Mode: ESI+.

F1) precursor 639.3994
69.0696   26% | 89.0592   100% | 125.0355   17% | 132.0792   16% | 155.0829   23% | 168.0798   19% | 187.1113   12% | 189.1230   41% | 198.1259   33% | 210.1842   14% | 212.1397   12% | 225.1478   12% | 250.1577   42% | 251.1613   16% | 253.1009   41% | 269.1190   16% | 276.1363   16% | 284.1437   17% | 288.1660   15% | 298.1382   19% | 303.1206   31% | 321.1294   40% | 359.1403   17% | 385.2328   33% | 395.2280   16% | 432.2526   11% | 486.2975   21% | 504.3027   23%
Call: Fragments with one fitting formula: 89.0592 C4H9O2+, 69.0696 C5H9+. Possible markers: 89.0592 (polyethylene glycol unit). No confident formula. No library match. RT = 11.6 min

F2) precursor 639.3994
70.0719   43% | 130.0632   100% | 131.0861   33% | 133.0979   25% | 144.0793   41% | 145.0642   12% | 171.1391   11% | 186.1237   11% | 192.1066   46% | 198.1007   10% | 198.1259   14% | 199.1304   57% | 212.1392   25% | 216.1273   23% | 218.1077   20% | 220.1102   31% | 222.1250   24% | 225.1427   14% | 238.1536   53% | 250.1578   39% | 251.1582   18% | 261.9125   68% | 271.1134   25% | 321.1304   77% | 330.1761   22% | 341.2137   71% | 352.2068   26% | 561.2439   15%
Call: Fragments with one fitting formula: 133.0979 C5H13N2O2+, 131.0861 C10H11+. No confident formula. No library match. RT = 11.6 min

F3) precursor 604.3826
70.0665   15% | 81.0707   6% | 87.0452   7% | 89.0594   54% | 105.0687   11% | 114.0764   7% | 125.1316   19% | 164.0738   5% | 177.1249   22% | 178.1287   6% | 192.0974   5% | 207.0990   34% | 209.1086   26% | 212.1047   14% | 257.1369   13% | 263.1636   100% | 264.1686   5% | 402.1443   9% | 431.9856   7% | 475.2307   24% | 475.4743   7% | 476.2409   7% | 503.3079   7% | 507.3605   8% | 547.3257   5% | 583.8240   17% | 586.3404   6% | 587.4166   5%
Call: Tentatively Cc1cc(CCC(=O)OCCOCCOCCOC(=O)CCc2cc(C)c(O)c(C(C)(C)C)c2)cc(C(C)(C)C)c1O (C34H50O8, [M+NH4]+). RT = 11.7 min

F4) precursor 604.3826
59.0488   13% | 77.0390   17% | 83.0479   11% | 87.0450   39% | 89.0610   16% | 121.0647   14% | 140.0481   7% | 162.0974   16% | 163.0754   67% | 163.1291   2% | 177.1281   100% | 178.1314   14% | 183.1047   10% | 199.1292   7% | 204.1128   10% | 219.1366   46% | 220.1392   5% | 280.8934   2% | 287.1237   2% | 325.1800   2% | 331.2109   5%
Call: Tentatively Cc1cc(CCC(=O)OCCOCCOCCOC(=O)CCc2cc(C)c(O)c(C(C)(C)C)c2)cc(C(C)(C)C)c1O (C34H50O8, [M+NH4]+). Likely class: Benzene and substituted derivatives. RT = 11.7 min.
Chance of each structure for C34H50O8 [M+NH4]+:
  Cc1cc(CCC(=O)OCCOCCOCCOC(=O)CCc2cc(C)c(O)c(C(C)(C)C)c2)cc(C(C)(C)C)c1O 0.68
  Cc1cc(CCC(=O)OCCOCCOCCOC(=O)CCc2cc(C)c(O)c(C(C)(C)C)c2)cc(CC(C)C)c1O 0.03
  not listed 0.29

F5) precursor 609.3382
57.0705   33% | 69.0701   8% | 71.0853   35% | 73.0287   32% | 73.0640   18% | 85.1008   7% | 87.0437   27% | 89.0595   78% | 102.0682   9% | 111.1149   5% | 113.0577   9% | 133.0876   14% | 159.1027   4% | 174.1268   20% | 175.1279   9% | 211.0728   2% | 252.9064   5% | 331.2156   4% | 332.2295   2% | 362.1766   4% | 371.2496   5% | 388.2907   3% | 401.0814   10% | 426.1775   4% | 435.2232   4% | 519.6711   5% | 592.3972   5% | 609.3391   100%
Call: Best ion formula, uncertain: C34H50NaO8+. RT = 11.7 min

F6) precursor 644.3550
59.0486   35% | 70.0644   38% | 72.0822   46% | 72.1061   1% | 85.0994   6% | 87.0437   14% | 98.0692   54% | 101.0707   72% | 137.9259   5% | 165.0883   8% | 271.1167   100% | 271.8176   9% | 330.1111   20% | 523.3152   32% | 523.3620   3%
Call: Fragments with one fitting formula: 101.0707 C4H9N2O+, 87.0437 C4H7O2+, 59.0486 C3H7O+. No confident formula. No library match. RT = 11.7 min

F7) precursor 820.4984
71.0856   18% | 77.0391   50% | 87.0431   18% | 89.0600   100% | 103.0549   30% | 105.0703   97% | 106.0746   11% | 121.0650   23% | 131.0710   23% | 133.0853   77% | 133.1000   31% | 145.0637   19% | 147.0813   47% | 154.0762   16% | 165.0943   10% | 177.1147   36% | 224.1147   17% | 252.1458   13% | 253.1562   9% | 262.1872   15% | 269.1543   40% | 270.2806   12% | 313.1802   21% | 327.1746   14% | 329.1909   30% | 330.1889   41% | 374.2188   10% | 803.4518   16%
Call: Fragments with one fitting formula: 105.0703 C8H9+, 89.0600 C4H9O2+, 77.0391 C6H5+. Possible markers: 89.0600 (polyethylene glycol unit). No confident formula. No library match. RT = 11.7 min

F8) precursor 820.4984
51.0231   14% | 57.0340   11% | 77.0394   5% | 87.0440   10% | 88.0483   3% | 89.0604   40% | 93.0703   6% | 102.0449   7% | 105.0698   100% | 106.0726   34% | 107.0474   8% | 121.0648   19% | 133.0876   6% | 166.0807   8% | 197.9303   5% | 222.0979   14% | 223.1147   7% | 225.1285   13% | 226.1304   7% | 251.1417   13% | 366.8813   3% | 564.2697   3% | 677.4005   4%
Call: Fragments with one fitting formula: 105.0698 C8H9+, 89.0604 C4H9O2+, 51.0231 C4H3+. Possible markers: 89.0604 (polyethylene glycol unit). No confident formula. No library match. RT = 11.7 min

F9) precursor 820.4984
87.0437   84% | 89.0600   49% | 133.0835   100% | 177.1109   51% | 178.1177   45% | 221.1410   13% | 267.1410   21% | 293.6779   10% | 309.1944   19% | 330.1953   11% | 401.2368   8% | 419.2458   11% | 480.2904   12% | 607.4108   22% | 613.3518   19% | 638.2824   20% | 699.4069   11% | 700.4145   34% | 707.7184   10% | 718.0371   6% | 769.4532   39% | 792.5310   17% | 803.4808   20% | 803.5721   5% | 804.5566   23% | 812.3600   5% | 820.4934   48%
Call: Fragments with one fitting formula: 89.0600 C4H9O2+, 87.0437 C4H7O2+. Possible markers: 89.0600 (polyethylene glycol unit). No confident formula. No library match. RT = 11.8 min

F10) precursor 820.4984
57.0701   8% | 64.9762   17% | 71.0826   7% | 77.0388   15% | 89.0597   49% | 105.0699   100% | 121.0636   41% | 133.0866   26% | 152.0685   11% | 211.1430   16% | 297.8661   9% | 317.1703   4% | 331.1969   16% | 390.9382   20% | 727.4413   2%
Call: Fragments with one fitting formula: 133.0866 C6H13O3+, 105.0699 C8H9+, 89.0597 C4H9O2+. Possible markers: 133.0866 (polyethylene glycol unit), 89.0597 (polyethylene glycol unit). No confident formula. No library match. RT = 11.8 min

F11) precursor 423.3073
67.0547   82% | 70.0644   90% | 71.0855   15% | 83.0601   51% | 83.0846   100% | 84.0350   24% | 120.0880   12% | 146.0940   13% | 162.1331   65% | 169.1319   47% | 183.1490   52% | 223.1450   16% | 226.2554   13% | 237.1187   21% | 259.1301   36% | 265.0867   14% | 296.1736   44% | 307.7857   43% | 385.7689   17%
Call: Fragments with one fitting formula: 83.0601 C4H7N2+, 71.0855 C5H11+, 67.0547 C5H7+. No confident formula. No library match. RT = 11.8 min

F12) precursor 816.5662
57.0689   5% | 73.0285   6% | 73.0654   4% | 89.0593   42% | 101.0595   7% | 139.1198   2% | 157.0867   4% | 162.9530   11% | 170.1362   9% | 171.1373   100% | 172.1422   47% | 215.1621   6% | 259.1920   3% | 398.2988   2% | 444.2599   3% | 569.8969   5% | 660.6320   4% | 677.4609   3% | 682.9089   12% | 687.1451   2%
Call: Fragments with one fitting formula: 89.0593 C4H9O2+, 73.0285 C3H5O2+. Possible markers: 89.0593 (polyethylene glycol unit). No confident formula. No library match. RT = 11.8 min

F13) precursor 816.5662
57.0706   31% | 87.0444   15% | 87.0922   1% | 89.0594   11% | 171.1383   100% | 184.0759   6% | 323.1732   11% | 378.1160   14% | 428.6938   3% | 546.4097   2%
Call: Fragments with one fitting formula: 171.1383 C10H19O2+, 87.0444 C4H7O2+, 57.0706 C4H9+. No confident formula. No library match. RT = 11.8 min

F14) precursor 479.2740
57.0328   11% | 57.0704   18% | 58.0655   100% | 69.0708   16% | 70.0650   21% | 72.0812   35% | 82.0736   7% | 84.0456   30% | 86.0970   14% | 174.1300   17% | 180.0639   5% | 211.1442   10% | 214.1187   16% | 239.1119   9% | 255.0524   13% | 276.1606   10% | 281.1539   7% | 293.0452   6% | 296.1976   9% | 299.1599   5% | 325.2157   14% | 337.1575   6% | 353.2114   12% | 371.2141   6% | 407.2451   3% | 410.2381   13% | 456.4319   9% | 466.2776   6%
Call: Fragments with one fitting formula: 72.0812 C4H10N+, 70.0650 C4H8N+, 58.0655 C3H8N+. Possible markers: 70.0650 (proline immonium). No confident formula. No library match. RT = 11.8 min

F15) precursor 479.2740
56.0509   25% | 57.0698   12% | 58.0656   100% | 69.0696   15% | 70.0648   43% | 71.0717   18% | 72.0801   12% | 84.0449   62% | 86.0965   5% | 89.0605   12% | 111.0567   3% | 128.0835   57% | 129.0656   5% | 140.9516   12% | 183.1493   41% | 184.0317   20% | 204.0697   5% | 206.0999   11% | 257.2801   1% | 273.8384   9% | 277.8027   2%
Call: Fragments with one fitting formula: 84.0449 C4H6NO+, 70.0648 C4H8N+, 58.0656 C3H8N+. Possible markers: 84.0449 (glutamate or glutamine fragment), 70.0648 (proline immonium). Formula candidates: C25H39N2O7+ (score 0.43, explains 68%). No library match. RT = 11.8 min

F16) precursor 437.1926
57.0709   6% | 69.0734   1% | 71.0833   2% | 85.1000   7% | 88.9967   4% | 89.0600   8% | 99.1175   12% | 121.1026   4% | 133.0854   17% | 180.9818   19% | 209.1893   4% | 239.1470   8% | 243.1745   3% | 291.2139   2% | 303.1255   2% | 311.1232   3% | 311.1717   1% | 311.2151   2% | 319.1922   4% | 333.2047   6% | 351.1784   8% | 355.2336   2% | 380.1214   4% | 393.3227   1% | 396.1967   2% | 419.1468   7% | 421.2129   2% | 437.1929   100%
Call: Best ion formula, uncertain: C24H30NaO6+. RT = 11.8 min

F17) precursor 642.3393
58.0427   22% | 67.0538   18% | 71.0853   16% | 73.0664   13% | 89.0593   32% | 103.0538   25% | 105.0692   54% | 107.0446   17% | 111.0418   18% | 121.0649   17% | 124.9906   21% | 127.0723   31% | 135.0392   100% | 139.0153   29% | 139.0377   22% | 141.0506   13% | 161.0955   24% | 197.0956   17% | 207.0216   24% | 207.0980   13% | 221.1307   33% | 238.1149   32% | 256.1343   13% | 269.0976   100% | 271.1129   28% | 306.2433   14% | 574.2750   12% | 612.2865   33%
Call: Fragments with one fitting formula: 103.0538 C8H7+, 89.0593 C4H9O2+, 67.0538 C5H7+. Possible markers: 89.0593 (polyethylene glycol unit). No confident formula. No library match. RT = 11.9 min

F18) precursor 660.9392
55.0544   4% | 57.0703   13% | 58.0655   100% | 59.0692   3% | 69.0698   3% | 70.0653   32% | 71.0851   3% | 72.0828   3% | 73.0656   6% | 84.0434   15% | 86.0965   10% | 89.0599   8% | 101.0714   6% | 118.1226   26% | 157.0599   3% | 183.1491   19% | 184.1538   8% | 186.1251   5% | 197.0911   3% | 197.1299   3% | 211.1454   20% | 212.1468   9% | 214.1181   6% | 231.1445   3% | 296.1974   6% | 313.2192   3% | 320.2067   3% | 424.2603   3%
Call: Fragments with one fitting formula: 118.1226 C6H16NO+, 70.0653 C4H8N+, 58.0655 C3H8N+. Possible markers: 70.0653 (proline immonium). No confident formula. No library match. RT = 11.9 min

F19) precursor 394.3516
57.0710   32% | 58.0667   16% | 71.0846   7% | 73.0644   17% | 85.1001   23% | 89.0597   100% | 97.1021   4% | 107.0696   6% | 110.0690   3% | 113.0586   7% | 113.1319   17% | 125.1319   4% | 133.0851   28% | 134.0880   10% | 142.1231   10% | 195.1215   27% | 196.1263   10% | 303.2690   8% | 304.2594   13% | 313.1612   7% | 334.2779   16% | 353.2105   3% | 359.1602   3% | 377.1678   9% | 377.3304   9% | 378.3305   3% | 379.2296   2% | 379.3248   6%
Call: Best ion formula, uncertain: C21H48NO5+. This scan alone may not settle the call. RT = 12.0 min.
Chance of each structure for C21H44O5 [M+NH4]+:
  2-[2-[2-(2-tridecoxyethoxy)ethoxy]ethoxy]ethanol, CCCCCCCCCCCCCOCCOCCOCCOCCO 0.29
  not listed 0.71

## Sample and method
Source: Tolypocladium inflatum
Mass spectrometer: 6545 Q-TOF LC/MS
Preparation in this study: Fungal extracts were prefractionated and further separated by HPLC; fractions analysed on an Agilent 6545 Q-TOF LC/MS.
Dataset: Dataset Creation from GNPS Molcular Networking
